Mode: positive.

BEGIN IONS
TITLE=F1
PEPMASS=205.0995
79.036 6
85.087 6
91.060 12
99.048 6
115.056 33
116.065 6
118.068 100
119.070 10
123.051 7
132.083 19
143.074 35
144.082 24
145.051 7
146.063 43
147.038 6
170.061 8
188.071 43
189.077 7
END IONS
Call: Fragments with one fitting formula: 144.082 C10H10N+. Formula: undetermined. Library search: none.

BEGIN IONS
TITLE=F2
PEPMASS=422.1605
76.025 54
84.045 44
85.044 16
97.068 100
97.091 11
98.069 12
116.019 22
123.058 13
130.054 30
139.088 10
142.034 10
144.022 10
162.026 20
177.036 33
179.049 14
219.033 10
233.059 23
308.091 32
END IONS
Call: Ion C16H28N3O8S+, likely [M+H]+ of C16H27N3O8S; structure open. Class: Carboxylic acids and derivatives. Confidence 0.82.
Chance of each structure for C16H27N3O8S [M+H]+: CCC(O)C(CC=O)SCC(NC(=O)CCC(N)C(=O)O)C(=O)NCC(=O)O (in silico) (11%); none of these (89%)
Peaks: 233.059: C8H13N2O4S+ loss of C8H15NO4; 219.033: C8H11O5S+; 177.036: C10H9OS+; 144.022: C4H6N3OS+; 142.034: C2H8NO6+; 139.088: C7H11N2O+; 123.058: C3H11N2OS+; 84.045: C4H6NO+

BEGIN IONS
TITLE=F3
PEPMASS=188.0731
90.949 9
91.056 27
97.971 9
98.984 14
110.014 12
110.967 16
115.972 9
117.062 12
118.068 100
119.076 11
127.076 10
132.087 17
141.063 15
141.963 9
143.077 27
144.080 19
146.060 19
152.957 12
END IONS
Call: Tentative formulas, best first: C8H14NO2S+, score 0.21. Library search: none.

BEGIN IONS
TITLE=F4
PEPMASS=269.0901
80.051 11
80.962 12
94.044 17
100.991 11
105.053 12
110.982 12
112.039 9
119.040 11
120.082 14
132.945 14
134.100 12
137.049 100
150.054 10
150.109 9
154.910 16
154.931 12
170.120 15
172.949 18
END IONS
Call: Composition C10H13N4O5+; not identified further. This scan alone may not settle the call. Some main peaks are unassigned, so the spectrum may be mixed.

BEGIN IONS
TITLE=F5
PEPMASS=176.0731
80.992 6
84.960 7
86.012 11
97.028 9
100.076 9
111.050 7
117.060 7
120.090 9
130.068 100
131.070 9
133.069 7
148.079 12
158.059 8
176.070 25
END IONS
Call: Ion C7H14NO2S+, likely [M+H]+ of C7H13NO2S; structure open. Confidence 0.75.
Peaks: 148.079: C6H14NOS+ loss of CO; 133.069: C6H13OS+ loss of HNCO; 130.068: C6H12NS+ loss of CH2O2; 100.076: C5H10NO+ loss of C2H4OS; 97.028: C5H5O2+ loss of C2H9NS

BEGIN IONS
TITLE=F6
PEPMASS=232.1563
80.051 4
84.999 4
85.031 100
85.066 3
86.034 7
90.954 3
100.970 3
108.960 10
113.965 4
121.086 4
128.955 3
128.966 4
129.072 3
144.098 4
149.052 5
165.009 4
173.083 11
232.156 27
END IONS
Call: Best ion formula, uncertain: C11H22NO4+. Some main peaks are unassigned, so the spectrum may be mixed.

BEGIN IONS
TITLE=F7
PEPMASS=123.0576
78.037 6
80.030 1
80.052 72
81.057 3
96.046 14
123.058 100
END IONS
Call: Mass differences fit HCN to 96.046, HNCO to 80.052. Formula: undetermined. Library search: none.

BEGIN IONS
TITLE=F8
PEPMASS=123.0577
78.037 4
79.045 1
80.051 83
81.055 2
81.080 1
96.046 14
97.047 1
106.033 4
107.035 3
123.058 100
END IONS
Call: Mass differences fit HCN to 96.046, HNCO to 80.051. Formula: undetermined. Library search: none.

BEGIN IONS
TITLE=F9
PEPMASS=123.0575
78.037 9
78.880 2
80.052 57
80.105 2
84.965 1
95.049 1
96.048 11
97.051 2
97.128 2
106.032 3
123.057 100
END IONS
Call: Mass differences fit HNCO to 80.052, CH3NO to 78.037. Formula: undetermined. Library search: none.

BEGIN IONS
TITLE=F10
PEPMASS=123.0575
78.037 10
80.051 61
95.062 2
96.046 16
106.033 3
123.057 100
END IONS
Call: Mass differences fit HCN to 96.046, HNCO to 80.051, CH3NO to 78.037. Fragments with one fitting formula: 96.046 C5H6NO+, 80.051 C5H6N+. Formula: undetermined. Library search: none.

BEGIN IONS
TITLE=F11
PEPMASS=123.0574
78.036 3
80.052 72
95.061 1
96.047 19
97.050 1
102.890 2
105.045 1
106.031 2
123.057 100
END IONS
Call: Mass differences fit HCN to 96.047, HNCO to 80.052. Formula: undetermined. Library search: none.

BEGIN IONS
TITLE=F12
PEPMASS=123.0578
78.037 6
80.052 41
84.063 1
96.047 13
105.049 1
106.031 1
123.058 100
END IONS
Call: Mass differences fit HCN to 96.047, HNCO to 80.052, CH3NO to 78.037. Formula: undetermined. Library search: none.

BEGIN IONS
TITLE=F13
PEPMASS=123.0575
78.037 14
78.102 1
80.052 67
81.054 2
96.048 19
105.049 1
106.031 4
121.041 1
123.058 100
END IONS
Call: Mass differences fit HCN to 96.048, HNCO to 80.052, CH3NO to 78.037. Formula: undetermined. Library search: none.

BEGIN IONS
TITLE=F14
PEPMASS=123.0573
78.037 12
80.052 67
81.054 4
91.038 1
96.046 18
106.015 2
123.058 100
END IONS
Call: Mass differences fit HCN to 96.046, HNCO to 80.052, CH3NO to 78.037. Formula: undetermined. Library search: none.

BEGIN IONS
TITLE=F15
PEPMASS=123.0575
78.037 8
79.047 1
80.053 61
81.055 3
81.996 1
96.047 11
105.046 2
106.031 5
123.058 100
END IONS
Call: Mass differences fit HCN to 96.047, HNCO to 80.053, CH3NO to 78.037. Formula: undetermined. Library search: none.

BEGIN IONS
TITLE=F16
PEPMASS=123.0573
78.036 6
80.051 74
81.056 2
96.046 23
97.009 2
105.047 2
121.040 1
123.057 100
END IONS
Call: Mass differences fit HCN to 96.046, HNCO to 80.051. Formula: undetermined. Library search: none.

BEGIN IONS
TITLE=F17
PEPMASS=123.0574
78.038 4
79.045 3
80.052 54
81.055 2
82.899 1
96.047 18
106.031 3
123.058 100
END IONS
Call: Mass differences fit HCN to 96.047, HNCO to 80.052. Formula: undetermined. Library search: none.

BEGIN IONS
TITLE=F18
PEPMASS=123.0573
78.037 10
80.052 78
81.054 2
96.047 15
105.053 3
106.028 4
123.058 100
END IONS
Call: Mass differences fit HCN to 96.047, HNCO to 80.052, CH3NO to 78.037. Formula: undetermined. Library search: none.

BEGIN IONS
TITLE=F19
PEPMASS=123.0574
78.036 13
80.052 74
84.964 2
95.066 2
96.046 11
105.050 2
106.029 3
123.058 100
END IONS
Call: Mass differences fit HCN to 96.046, HNCO to 80.052, CH3NO to 78.036. Formula: undetermined. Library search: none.

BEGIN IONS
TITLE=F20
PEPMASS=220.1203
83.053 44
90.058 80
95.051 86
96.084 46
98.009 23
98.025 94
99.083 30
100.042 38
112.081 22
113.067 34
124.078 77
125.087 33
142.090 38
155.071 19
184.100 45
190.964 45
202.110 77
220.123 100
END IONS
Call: Mass differences fit H2O to 202.110, 2 H2O to 184.100. Formula: undetermined. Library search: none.

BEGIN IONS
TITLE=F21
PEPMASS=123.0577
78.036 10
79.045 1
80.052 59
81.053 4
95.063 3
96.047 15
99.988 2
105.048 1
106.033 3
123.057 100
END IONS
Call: Mass differences fit HCN to 96.047, HNCO to 80.052, CH3NO to 78.036. Formula: undetermined. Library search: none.

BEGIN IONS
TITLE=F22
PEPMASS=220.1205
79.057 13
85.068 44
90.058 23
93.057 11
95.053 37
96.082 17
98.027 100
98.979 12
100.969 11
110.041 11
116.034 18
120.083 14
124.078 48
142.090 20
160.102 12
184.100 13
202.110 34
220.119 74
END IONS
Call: Best ion formula, uncertain: C9H18NO5+. This scan alone may not settle the call. Some main peaks are unassigned, so the spectrum may be mixed.

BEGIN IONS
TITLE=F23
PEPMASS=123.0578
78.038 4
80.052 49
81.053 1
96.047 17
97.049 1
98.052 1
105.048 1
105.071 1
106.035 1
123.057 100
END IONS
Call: Mass differences fit HCN to 96.047, HNCO to 80.052. Formula: undetermined. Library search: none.

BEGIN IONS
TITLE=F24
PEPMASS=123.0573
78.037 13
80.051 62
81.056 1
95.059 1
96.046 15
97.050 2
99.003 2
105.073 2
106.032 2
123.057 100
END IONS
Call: Mass differences fit HCN to 96.046, HNCO to 80.051. Fragments with one fitting formula: 96.046 C5H6NO+. Formula: undetermined. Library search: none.

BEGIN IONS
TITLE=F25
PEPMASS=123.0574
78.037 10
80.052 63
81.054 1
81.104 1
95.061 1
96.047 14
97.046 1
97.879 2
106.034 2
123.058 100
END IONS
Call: Mass differences fit HCN to 96.047, HNCO to 80.052. Formula: undetermined. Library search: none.

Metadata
Species: Mus musculus
Instrument: maXis
Sample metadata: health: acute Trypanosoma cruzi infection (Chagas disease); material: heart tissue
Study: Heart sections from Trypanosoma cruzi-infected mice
